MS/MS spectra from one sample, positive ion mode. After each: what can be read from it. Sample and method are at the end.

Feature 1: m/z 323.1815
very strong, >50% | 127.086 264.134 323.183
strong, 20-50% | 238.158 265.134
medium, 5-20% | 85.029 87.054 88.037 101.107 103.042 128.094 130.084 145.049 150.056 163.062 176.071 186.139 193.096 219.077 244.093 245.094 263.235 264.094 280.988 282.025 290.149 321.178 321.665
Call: By mass alone: 101.107 C5H13N2+, 87.054 C3H7N2O+, 85.029 C4H5O2+. tR 1.0 min.

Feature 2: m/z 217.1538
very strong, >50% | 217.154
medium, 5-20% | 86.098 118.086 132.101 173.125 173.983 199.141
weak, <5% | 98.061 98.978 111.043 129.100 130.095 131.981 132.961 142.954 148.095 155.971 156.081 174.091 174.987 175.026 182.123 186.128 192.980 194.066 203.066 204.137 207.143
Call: Composition C10H21N2O3+; not identified further. A better scan would help confirm this. tR 1.2 min.

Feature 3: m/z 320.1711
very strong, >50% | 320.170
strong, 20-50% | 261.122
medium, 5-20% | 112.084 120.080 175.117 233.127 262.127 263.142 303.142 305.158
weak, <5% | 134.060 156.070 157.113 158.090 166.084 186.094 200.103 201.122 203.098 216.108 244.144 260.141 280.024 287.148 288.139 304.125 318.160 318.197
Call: Tentative composition C15H22N5O3+. tR 1.2 min.
Assigned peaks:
120.080 C8H10N+
134.060 C8H8NO+
175.117 C6H15N4O2+
200.103 C8H14N3O3+
201.122 C9H17N2O3+
216.108 C7H14N5O3+
233.127 C13H17N2O2+ loss of C2H5N3O
244.144 C14H18N3O+ loss of CH4N2O2
261.122 C14H17N2O3+ loss of CH5N3
320.170 precursor

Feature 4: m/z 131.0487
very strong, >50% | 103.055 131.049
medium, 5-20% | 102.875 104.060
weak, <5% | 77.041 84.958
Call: Composition C9H7O+; not identified further. A better scan would help confirm this. tR 1.2 min.
Candidates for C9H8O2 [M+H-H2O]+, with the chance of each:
Cinnamic acid, O=C(O)C=Cc1ccccc1 0.30
other 0.70
Assigned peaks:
103.055 C8H7+ loss of CO
131.049 precursor

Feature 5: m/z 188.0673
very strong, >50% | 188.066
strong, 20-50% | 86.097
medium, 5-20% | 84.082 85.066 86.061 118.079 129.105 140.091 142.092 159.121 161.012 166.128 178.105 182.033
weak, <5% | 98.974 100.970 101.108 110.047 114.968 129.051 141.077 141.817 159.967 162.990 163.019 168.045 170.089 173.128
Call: Tentative composition C6H10N3O4+. A better scan would help confirm this. tR 1.2 min.

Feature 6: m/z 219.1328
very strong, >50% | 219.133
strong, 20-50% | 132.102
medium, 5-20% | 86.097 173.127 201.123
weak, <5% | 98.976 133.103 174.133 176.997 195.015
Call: Tentatively Serylleucine, CC(C)CC(NC(=O)C(N)CO)C(=O)O or a related isomer (C9H18N2O4, [M+H]+). Likely class: Carboxylic acids and derivatives. tR 1.2 min.
Candidates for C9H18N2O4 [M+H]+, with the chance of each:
Serylleucine, CC(C)CC(NC(=O)C(N)CO)C(=O)O 0.69
Ser-Ile, CCC(C)C(NC(=O)C(N)CO)C(=O)O 0.05
other 0.26
Assigned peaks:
86.097 C5H12N+
132.102 C6H14NO2+ loss of C3H5NO2
173.127 C8H17N2O2+ loss of CH2O2
201.123 C9H17N2O3+ loss of H2O
219.133 precursor

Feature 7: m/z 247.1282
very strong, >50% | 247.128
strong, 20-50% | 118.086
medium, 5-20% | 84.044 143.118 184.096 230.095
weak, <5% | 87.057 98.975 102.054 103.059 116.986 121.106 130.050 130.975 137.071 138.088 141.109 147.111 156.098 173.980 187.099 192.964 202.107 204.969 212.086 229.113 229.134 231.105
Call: [M+H]+ of C10H18N2O5; best candidate, uncertain: gamma-glutamylvaline, CC(C)C(NC(=O)CCC(N)C(=O)O)C(=O)O. tR 1.2 min.
Candidates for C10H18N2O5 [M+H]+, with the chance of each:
gamma-glutamylvaline, CC(C)C(NC(=O)CCC(N)C(=O)O)C(=O)O 0.66
2-amino-5-[[(1S)-1-carboxybutyl]amino]-5-oxopentanoic acid, CCCC(NC(=O)CCC(N)C(=O)O)C(=O)O 0.08
other 0.26
Assigned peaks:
84.044 C4H6NO+
102.054 C4H8NO2+
118.086 C5H12NO2+
130.050 C5H8NO3+
137.071 C7H9N2O+
143.118 C7H15N2O+
147.111 C6H15N2O2+
184.096 C9H14NO3+ loss of CH5NO2
202.107 C9H16NO4+ loss of CH3NO
247.128 precursor

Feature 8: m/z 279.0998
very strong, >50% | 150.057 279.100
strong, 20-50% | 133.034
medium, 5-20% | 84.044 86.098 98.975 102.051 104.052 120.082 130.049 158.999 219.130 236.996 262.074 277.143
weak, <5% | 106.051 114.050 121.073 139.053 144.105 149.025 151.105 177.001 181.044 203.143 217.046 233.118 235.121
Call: [M+H]+ of C10H18N2O5S; best candidate, uncertain: gamma-Glutamylmethionine, CSCCC(NC(=O)CCC(N)C(=O)O)C(=O)O. Likely class: Carboxylic acids and derivatives. tR 1.3 min.
Candidates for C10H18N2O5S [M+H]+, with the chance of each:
gamma-Glutamylmethionine, CSCCC(NC(=O)CCC(N)C(=O)O)C(=O)O 0.51
other 0.49
Assigned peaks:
84.044 C4H6NO+
98.975 H3O4S+
104.052 C4H10NS+
106.051 C3H8NO3+
130.049 C5H8NO3+
139.053 C3H11N2O2S+
150.057 C5H12NO2S+
181.044 C8H9N2OS+ loss of C2H10O4
262.074 C10H16NO5S+ loss of NH3
279.100 precursor

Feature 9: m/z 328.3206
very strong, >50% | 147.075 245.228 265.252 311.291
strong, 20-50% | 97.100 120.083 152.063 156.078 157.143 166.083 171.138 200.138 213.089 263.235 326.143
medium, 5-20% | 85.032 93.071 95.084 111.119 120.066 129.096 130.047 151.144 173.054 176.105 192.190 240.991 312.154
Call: Composition C20H42NO2+; not identified further. Some main peaks are unassigned, so the spectrum may be mixed. tR 1.3 min.

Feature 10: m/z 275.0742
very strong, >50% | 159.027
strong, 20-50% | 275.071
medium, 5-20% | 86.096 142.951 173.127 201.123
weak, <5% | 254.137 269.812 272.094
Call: [M+Na]+ of C10H12N4O4; best candidate, uncertain: Deoxyinosine, O=c1[nH]cnc2c1ncn2C1CC(O)C(CO)O1. tR 1.3 min.
Candidates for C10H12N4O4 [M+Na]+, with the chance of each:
Deoxyinosine, O=c1[nH]cnc2c1ncn2C1CC(O)C(CO)O1 0.56
other 0.44
Assigned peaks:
159.027 C5H4N4NaO+

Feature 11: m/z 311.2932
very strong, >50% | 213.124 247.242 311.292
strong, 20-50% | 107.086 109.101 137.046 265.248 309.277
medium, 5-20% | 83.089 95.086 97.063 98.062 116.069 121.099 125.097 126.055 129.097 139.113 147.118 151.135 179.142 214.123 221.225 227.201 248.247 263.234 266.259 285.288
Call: Tentative composition C20H39O2+. tR 1.4 min.

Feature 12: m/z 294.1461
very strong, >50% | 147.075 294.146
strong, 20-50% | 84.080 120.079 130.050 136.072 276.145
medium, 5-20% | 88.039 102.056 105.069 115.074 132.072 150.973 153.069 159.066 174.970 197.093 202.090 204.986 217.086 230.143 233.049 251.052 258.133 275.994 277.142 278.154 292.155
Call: Tentatively Phe-Gln, NC(=O)CCC(NC(=O)C(N)Cc1ccccc1)C(=O)O or a related isomer (C14H19N3O4, [M+H]+). A better scan would help confirm this. tR 1.4 min.
Candidates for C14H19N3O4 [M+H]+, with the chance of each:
Phe-Gln, NC(=O)CCC(NC(=O)C(N)Cc1ccccc1)C(=O)O 0.35
other 0.65
Assigned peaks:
84.080 C5H10N+
88.039 C3H6NO2+
105.069 C8H9+
130.050 C5H8NO3+
136.072 C3H10N3O3+
147.075 C5H11N2O3+
153.069 C12H9+
159.066 C7H11O4+
217.086 C13H13O3+ loss of CH7N3O
294.146 precursor

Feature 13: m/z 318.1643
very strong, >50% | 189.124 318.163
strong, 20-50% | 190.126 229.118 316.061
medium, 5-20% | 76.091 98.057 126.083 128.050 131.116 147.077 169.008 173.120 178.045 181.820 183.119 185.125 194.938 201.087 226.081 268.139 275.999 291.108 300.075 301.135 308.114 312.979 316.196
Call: Composition C13H24N3O6+; not identified further. A better scan would help confirm this. tR 1.4 min.

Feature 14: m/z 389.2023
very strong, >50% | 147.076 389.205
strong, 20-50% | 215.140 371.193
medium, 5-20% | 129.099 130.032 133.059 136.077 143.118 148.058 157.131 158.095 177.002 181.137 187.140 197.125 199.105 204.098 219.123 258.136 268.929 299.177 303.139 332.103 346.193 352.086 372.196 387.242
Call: Tentative composition C16H29N4O7+. A better scan would help confirm this. tR 1.4 min.
Candidates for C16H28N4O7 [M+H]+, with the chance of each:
Leu-Glu-Gln, CC(C)CC(N)C(=O)NC(CCC(=O)O)C(=O)NC(CCC(N)=O)C(=O)O 0.14
Ile-Glu-Gln, CCC(C)C(N)C(=O)NC(CCC(=O)O)C(=O)NC(CCC(N)=O)C(=O)O 0.08
other 0.78
Assigned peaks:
143.118 C7H15N2O+
147.076 C5H11N2O3+
158.095 C11H12N+
177.002 C5H5O7+
197.125 C5H17N4O4+
204.098 C7H14N3O4+
215.140 C10H19N2O3+
219.123 C10H19O5+
371.193 C16H27N4O6+ loss of H2O
389.205 precursor

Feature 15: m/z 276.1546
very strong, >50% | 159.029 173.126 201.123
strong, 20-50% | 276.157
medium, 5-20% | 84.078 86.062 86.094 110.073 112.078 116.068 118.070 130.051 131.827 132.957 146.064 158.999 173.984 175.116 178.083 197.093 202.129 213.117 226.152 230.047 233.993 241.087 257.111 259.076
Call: Tentative composition C11H22N3O5+. A better scan would help confirm this. tR 1.4 min.

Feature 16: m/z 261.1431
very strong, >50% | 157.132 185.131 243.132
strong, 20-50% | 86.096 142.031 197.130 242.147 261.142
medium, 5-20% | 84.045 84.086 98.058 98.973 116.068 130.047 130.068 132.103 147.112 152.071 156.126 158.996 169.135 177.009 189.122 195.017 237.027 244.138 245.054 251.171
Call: Composition C11H21N2O5+; not identified further. A better scan would help confirm this. tR 1.5 min.

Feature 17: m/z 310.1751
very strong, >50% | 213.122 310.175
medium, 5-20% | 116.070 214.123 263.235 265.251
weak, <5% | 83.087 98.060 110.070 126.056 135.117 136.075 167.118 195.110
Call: Likely Pro-Pro-Pro, O=C(O)C1CCCN1C(=O)C1CCCN1C(=O)C1CCCN1 or a close isomer (C15H23N3O4, [M+H]+). tR 1.5 min.
Candidates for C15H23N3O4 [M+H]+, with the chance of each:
Pro-Pro-Pro, O=C(O)C1CCCN1C(=O)C1CCCN1C(=O)C1CCCN1 0.71
other 0.29
Assigned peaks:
98.060 C5H8NO+
110.070 C5H8N3+
116.070 C5H10NO2+
126.056 C6H8NO2+
135.117 C10H15+
136.075 C8H10NO+
167.118 C9H15N2O+
213.122 C10H17N2O3+ loss of C5H7NO
310.175 precursor

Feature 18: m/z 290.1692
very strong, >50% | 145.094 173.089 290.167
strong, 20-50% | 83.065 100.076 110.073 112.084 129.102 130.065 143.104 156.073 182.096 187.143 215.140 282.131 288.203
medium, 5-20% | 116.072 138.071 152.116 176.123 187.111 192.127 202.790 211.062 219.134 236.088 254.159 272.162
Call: By mass alone: 130.065 C9H8N+. Possible markers: 130.065 (indole methylene). tR 1.5 min.

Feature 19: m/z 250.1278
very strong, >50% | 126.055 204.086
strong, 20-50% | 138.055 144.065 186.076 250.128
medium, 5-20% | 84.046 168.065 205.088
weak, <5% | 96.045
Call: [M+H]+ of C10H19NO6; best candidate, uncertain: CCOC1OC(CO)C(O)C(O)C1NC(C)=O. Likely class: Organooxygen compounds. tR 1.5 min.
Candidates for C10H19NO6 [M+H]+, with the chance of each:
CCOC1OC(CO)C(O)C(O)C1NC(C)=O 0.61
other 0.39
Assigned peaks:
96.045 C5H6NO+
126.055 C6H8NO2+
138.055 C7H8NO2+
144.065 C6H10NO3+
168.065 C8H10NO3+ loss of C2H10O3
186.076 C8H12NO4+ loss of C2H8O2
204.086 C8H14NO5+ loss of C2H6O
250.128 precursor

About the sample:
Sample origin: Mus musculus
Mass spectrometer: maXis
Preparation in this study: Feces extracted with ethanol-water (9:1), sulfadimethoxine internal standard; reverse-phase C18 LC-MS, ESI positive, maXis Impact HD.
Health: NASH, obesity
Time: 6 months
Treatment: high-fat diet
Strain: C57Bl/6
Genotype: wild type
Material: feces
Method: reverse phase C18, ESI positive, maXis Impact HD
Extract: ethanol-water (9:1)
Antibiotics: none
Dataset: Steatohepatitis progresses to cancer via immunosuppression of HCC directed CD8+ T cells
